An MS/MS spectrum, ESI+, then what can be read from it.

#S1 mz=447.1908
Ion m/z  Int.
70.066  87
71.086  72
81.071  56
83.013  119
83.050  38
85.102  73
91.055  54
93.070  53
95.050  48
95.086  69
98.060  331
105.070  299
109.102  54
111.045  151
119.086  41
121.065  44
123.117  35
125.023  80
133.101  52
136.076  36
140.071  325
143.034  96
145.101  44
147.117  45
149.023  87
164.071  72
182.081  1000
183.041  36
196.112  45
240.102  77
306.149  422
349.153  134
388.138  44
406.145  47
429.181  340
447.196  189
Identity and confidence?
Tentative formulas, best first: C18H31N4O7S+ (89% of fragment height). Mass differences fit H2O to 429.181. Small ions: 140.071 C7H10NO2+, 105.070 C8H9+, 98.060 C5H8NO+. Retention time: 798 s.

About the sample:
Study organism: Streptomyces
MS platform: Q Exactive
Run details: extract: methanol; genotype: wild type
Dataset: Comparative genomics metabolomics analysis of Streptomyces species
